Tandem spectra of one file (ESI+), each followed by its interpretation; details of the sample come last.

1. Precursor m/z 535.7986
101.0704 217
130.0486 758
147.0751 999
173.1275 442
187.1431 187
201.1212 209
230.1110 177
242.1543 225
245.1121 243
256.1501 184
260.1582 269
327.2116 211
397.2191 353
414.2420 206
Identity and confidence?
By mass alone: 101.0704 C4H9N2O+. No formula scored well. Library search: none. Retention time: 3.1 min.

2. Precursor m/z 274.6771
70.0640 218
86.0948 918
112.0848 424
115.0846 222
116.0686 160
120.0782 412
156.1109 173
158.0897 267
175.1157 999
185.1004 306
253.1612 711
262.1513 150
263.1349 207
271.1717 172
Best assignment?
By mass alone: 70.0640 C4H8N+. No formula scored well. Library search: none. Retention time: 3.8 min.

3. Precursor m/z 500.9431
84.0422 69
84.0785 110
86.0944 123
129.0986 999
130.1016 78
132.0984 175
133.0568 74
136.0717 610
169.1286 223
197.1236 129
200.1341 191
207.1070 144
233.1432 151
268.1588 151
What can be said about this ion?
By mass alone: 86.0944 C5H12N+, 84.0785 C5H10N+. No formula scored well. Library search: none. Retention time: 3.5 min.

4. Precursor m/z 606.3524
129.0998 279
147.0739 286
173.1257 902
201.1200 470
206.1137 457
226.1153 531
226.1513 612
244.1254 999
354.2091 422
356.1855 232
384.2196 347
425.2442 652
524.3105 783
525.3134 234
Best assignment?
By mass alone: 147.0739 C5H11N2O3+. No formula scored well. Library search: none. Retention time: 3.7 min.

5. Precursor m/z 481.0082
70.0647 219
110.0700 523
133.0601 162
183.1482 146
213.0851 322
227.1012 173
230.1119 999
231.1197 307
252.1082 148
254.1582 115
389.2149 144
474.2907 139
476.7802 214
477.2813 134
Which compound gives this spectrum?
By mass alone: 70.0647 C4H8N+. No formula scored well. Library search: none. Retention time: 3.1 min.

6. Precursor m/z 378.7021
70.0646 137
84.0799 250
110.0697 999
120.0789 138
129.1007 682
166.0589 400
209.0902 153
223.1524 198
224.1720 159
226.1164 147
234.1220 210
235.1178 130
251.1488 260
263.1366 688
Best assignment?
By mass alone: 84.0799 C5H10N+, 70.0646 C4H8N+. No formula scored well. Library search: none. Retention time: 3.2 min.

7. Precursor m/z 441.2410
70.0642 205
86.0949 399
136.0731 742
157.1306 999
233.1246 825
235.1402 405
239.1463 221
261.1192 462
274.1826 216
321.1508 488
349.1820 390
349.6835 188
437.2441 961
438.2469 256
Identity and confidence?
By mass alone: 86.0949 C5H12N+, 70.0642 C4H8N+. No formula scored well. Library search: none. Retention time: 3.7 min.

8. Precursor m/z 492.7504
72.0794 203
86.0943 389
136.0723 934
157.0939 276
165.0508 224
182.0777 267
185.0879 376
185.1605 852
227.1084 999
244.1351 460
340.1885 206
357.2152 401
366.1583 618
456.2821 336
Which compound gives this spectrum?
By mass alone: 86.0943 C5H12N+, 72.0794 C4H10N+. No formula scored well. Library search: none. Retention time: 3.4 min.

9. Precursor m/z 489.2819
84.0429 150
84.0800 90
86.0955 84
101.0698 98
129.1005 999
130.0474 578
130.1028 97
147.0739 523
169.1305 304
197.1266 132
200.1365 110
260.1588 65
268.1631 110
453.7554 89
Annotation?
By mass alone: 147.0739 C5H11N2O3+, 101.0698 C4H9N2O+, 86.0955 C5H12N+, 84.0800 C5H10N+. No formula scored well. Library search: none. Retention time: 3.3 min.

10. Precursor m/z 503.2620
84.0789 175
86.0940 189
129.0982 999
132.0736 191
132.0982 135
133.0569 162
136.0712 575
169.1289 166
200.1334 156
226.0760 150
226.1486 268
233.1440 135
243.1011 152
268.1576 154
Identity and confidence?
By mass alone: 84.0789 C5H10N+. No formula scored well. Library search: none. Retention time: 3.5 min.

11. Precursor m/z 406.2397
70.0647 206 C4H8N+
84.0441 166 C4H6NO+
112.0861 224 C5H10N3+
129.0648 169 C5H9N2O2+
132.1001 370
169.1312 324
240.0959 207
268.1387 213
282.1722 334 C16H20N5+
368.2018 235
379.1696 317
396.1964 999
397.1980 211
397.2338 197
Best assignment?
Ion formula probably C18H33N5NaO4+. Another ion of the same compound would help confirm this. Retention time: 3.2 min.

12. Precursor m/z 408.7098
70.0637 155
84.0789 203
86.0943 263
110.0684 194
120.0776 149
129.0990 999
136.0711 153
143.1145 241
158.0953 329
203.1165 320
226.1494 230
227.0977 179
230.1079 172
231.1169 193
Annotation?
By mass alone: 86.0943 C5H12N+, 84.0789 C5H10N+, 70.0637 C4H8N+. No formula scored well. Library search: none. Retention time: 3.5 min.

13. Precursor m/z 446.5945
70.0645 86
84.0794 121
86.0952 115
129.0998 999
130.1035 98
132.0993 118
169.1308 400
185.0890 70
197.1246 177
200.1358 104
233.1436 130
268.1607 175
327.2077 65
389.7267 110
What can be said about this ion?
By mass alone: 86.0952 C5H12N+, 84.0794 C5H10N+, 70.0645 C4H8N+. No formula scored well. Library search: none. Retention time: 3.3 min.

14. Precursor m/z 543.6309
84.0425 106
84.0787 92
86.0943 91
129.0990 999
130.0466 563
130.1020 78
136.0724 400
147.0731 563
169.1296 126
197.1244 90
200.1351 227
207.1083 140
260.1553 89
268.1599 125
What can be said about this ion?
By mass alone: 86.0943 C5H12N+, 84.0787 C5H10N+. No formula scored well. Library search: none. Retention time: 3.4 min.

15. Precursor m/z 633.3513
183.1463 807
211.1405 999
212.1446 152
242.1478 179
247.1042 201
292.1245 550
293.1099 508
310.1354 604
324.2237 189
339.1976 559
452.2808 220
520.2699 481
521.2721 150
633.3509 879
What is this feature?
No formula scored well. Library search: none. Retention time: 3.7 min.

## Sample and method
Source given for the study: food metagenome
MS platform: maXis
Material: food and beverage
Extract: ethanol
Method: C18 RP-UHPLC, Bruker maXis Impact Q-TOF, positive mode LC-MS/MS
Data set: Global Foodomics dataset 3500
Keywords: food
